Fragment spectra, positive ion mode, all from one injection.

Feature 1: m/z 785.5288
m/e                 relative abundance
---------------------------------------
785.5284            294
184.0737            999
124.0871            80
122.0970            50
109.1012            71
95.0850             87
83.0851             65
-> By mass alone: 122.0970 C8H12N+, 109.1012 C8H13+, 95.0850 C7H11+, 83.0851 C6H11+. RT = 1405 s

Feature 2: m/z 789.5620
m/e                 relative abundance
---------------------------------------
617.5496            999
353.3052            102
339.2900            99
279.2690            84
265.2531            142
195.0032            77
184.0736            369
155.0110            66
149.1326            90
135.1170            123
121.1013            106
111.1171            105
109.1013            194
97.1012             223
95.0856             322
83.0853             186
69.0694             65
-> By mass alone: 149.1326 C11H17+, 135.1170 C10H15+, 121.1013 C9H13+, 111.1171 C8H15+, 109.1013 C8H13+, 97.1012 C7H13+, 95.0856 C7H11+, 83.0853 C6H11+, 69.0694 C5H9+. RT = 1386 s

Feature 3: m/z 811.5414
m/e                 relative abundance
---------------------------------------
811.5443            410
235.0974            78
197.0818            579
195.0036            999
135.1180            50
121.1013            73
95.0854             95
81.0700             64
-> Best ion formula, uncertain: C43H81NaO10P+. RT = 1383 s.
Fragment ions: m/z 81.0700 C6H9+; m/z 95.0854 C7H11+; m/z 121.1013 C9H13+; m/z 195.0036 C3H9NaO6P+; m/z 235.0974 C13H15O4+; m/z 811.5443 precursor

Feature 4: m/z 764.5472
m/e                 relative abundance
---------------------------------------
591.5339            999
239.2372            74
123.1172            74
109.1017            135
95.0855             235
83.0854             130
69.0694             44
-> By mass alone: 123.1172 C9H15+, 109.1017 C8H13+, 95.0855 C7H11+, 83.0854 C6H11+. RT = 1415 s

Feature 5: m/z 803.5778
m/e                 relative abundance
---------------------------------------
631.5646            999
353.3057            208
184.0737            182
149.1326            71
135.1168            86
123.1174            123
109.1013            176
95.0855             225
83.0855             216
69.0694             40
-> Best ion formula, uncertain: C44H84O10P+. RT = 1424 s.
Fragment ions: m/z 69.0694 C5H9+; m/z 83.0855 C6H11+; m/z 95.0855 C7H11+; m/z 109.1013 C8H13+; m/z 123.1174 C9H15+; m/z 135.1168 C10H15+; m/z 149.1326 C11H17+; m/z 184.0737 C9H12O4+•; m/z 353.3057 C22H41O3+; m/z 631.5646 C41H75O4+

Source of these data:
Organism: Halomonas
Acquired on: impact II
Medium: agar
Extract: Lyophilized
Strain: Cn-5-12
Study: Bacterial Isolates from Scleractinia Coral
